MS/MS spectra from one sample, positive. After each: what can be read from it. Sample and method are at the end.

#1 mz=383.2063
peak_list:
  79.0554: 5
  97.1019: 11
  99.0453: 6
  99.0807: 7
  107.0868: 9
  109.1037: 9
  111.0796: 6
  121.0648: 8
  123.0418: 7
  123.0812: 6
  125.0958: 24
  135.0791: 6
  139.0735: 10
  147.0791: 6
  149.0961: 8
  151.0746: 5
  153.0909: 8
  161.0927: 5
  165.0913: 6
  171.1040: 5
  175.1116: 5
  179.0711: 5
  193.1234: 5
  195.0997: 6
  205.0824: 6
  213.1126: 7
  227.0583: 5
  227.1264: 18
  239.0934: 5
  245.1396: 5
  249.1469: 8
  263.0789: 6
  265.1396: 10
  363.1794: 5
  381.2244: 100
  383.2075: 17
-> Ion formula probably C20H31O7+. Another ion of the same compound would help confirm this. RT = 313 s

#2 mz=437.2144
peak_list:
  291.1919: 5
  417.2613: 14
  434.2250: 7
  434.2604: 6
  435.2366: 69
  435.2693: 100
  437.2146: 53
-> Composition C21H34NaO8+; not identified further. Another ion of the same compound would help confirm this. Much of the strong signal is not assigned to this ion. RT = 318 s

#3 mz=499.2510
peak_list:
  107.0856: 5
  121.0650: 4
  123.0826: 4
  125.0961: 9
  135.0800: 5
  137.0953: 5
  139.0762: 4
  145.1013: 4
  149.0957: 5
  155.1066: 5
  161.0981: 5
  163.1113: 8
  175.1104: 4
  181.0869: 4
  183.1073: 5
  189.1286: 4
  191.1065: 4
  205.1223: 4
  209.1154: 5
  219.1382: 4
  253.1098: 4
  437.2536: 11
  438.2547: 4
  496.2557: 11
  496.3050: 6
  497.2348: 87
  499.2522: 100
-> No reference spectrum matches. No formula scored well. Small ions: 145.1013 C11H13+, 107.0856 C8H11+. RT = 318 s

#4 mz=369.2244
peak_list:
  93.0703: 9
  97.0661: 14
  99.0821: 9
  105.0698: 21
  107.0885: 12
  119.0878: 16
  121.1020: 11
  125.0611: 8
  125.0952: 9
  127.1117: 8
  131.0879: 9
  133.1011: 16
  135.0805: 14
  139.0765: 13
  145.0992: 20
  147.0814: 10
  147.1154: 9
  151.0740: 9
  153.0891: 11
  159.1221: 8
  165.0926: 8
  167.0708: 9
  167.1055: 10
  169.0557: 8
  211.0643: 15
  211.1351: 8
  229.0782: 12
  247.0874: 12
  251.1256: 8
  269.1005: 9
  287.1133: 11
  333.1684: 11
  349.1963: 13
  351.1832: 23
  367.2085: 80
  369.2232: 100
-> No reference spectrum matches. Candidate ion formulas, none certain: C18H34NaO6+ (score 0.08, explains 58%). Small ions: 139.0765 C8H11O2+, 133.1011 C10H13+, 121.1020 C9H13+, 105.0698 C8H9+, 93.0703 C7H9+. RT = 318 s

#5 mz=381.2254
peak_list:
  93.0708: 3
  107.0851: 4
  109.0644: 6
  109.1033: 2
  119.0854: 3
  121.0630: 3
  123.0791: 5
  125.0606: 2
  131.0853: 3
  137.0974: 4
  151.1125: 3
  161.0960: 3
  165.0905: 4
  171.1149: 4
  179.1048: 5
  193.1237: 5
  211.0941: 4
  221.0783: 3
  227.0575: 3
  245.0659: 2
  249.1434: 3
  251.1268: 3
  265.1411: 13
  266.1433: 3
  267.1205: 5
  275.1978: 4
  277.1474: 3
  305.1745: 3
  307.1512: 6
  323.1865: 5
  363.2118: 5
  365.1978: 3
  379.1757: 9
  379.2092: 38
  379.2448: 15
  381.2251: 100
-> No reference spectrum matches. No formula scored well. Small ions: 151.1125 C10H15O+, 137.0974 C9H13O+, 131.0853 C10H11+, 125.0606 C7H9O2+, 119.0854 C9H11+, 107.0851 C8H11+, 93.0708 C7H9+. RT = 322 s

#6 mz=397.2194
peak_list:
  95.0860: 6  # C7H11+
  99.0443: 6  # C5H7O2+
  105.0690: 7  # C8H9+
  107.0848: 9  # C8H11+
  109.0649: 8  # C7H9O+
  109.0996: 12
  119.0849: 5  # C9H11+
  121.1017: 8  # C9H13+
  123.0827: 9
  125.0594: 8  # C7H9O2+
  125.0959: 13
  127.1108: 9  # C8H15O+
  133.1023: 7  # C10H13+
  135.0790: 8  # C7H12NaO+
  141.0917: 7  # C8H13O2+
  145.1011: 5  # C11H13+
  147.0810: 7  # C10H11O+
  147.1153: 5
  149.0952: 9  # C10H13O+
  151.1139: 6
  163.0734: 5  # C8H12NaO2+
  163.1111: 10  # C11H15O+
  173.0953: 5  # C12H13O+
  173.1315: 6  # C13H17+
  179.1065: 6  # C11H15O2+
  183.1004: 6
  191.1071: 6  # C12H15O2+
  193.1232: 8  # C12H17O2+
  203.1400: 6  # C12H20NaO+
  209.1165: 12  # C12H17O3+
  211.0938: 5  # C9H16NaO4+
  279.1583: 7
  317.2122: 5
  395.2036: 24
  395.2388: 73
  397.2199: 100  # precursor
-> Ion formula probably C19H34NaO7+. This spectrum alone may not be enough to confirm it. Confidence 0.61. RT = 341 s

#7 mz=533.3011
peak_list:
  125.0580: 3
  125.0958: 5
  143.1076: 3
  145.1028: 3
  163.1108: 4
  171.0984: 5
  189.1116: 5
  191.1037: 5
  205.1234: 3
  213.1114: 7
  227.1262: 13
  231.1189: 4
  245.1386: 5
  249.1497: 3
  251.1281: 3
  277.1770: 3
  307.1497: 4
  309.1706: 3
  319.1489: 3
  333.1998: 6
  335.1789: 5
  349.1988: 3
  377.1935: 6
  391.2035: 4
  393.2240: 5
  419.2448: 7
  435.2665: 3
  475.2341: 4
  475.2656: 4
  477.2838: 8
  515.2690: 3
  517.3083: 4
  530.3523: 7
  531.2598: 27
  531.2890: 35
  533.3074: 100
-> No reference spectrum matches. No formula scored well. Small ions: 143.1076 C8H15O2+. RT = 343 s

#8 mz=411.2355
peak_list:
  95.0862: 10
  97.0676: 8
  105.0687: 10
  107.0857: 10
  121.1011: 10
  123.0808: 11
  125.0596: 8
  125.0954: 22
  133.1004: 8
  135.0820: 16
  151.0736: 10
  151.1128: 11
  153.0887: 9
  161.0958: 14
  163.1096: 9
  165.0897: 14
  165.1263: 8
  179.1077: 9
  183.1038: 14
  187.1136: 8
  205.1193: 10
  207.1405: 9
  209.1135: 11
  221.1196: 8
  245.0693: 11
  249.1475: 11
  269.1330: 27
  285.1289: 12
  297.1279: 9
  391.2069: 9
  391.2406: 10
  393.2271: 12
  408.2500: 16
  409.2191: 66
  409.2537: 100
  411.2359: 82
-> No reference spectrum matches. No formula scored well. Small ions: 151.1128 C10H15O+, 121.1011 C9H13+, 107.0857 C8H11+, 95.0862 C7H11+. RT = 346 s

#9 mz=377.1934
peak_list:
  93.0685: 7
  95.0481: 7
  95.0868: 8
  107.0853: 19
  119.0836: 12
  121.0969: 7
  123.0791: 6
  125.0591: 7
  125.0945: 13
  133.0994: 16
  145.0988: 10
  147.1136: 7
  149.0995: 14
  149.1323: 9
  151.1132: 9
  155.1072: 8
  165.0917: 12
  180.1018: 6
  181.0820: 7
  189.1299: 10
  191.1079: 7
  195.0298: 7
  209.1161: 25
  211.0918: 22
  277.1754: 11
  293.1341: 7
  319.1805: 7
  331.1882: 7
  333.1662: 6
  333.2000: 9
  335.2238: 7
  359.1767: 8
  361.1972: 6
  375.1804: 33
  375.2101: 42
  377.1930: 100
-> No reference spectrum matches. No formula scored well. Losses from the precursor: CH2O2 to 331.1882. Small ions: 149.1323 C11H17+, 107.0853 C8H11+. RT = 348 s

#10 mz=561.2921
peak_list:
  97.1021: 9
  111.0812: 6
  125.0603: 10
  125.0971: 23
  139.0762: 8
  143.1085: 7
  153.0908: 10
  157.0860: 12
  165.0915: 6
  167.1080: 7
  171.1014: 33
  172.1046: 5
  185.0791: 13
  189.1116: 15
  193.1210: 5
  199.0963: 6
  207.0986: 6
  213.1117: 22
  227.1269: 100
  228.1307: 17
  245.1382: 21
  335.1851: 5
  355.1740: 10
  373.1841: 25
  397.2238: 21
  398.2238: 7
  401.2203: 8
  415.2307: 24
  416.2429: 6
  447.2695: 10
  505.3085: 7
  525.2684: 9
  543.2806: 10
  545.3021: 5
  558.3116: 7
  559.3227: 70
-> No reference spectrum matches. No formula scored well. Losses from the precursor: H2O to 543.2806, C6H10O4 to 415.2307. Small ions: 111.0812 C7H11O+, 97.1021 C7H13+. RT = 351 s

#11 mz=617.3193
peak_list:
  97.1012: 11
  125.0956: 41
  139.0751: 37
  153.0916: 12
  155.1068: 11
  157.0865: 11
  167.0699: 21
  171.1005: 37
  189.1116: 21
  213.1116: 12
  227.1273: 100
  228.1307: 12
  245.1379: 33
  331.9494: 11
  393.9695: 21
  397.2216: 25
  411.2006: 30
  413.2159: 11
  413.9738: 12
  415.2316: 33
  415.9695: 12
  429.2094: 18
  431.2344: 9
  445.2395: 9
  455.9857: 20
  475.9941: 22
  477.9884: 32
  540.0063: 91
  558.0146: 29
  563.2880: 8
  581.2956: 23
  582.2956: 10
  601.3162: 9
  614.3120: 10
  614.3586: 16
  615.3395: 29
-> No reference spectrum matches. No formula scored well. Losses from the precursor: 2 H2O to 581.2956. Small ions: 157.0865 C8H13O3+, 97.1012 C7H13+. RT = 356 s

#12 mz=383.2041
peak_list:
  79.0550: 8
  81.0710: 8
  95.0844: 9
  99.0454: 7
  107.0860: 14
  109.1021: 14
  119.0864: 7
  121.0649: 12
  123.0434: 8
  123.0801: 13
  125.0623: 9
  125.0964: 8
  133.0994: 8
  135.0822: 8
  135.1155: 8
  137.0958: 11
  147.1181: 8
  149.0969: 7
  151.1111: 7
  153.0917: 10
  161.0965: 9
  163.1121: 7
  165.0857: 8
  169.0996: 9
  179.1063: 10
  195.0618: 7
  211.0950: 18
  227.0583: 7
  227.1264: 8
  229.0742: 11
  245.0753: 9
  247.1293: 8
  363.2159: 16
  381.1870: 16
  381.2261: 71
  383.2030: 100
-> Ion formula probably C20H31O7+. This spectrum alone may not be enough to confirm it. RT = 362 s

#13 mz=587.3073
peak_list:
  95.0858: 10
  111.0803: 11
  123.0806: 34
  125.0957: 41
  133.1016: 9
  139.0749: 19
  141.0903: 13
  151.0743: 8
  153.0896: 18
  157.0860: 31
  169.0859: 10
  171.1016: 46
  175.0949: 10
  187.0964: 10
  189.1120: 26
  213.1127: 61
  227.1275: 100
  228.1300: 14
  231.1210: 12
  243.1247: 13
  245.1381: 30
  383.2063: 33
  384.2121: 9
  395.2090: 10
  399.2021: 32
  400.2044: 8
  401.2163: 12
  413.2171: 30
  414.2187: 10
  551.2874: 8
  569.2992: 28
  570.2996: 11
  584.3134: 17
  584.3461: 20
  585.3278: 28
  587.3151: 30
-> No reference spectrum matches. Candidate ion formulas, none certain: C30H43N4O8+ (score 0.12, explains 84%). Losses from the precursor: H2O to 569.2992. Small ions: 133.1016 C10H13+, 95.0858 C7H11+. RT = 363 s

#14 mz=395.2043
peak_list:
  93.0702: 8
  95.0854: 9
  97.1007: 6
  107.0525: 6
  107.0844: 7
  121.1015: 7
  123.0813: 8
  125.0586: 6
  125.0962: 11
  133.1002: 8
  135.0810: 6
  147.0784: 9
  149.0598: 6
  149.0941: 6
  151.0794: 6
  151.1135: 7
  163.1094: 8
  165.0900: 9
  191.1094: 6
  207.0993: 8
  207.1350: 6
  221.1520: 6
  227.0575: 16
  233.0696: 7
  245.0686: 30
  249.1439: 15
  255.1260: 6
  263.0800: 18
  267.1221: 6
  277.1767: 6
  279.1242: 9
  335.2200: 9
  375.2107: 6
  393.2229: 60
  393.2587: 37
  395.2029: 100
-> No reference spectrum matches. No formula scored well. Small ions: 135.0810 C9H11O+, 123.0813 C8H11O+, 121.1015 C9H13+, 97.1007 C7H13+, 95.0854 C7H11+, 93.0702 C7H9+. RT = 367 s

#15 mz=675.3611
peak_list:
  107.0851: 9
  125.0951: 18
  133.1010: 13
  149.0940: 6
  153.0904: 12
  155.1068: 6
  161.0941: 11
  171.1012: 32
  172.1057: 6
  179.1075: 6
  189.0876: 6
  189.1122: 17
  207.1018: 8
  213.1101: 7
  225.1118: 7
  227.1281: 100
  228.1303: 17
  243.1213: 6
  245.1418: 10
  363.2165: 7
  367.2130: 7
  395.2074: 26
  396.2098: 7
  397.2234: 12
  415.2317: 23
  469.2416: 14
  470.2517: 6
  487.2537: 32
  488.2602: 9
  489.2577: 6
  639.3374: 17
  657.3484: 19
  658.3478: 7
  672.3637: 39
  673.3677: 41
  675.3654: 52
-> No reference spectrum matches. No formula scored well. Losses from the precursor: H2O to 657.3484, 2 H2O to 639.3374. Small ions: 133.1010 C10H13+, 107.0851 C8H11+. RT = 371 s

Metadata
Organism or sample type: Homo sapiens
Acquired on: maXis
Study design: Human fecal samples analysed by untargeted LC-MS metabolomics.
Preparation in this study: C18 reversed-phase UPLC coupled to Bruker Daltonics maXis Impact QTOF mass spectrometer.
Material: feces
Method: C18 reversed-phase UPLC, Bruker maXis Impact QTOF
Project: ONR - Human- QTOF
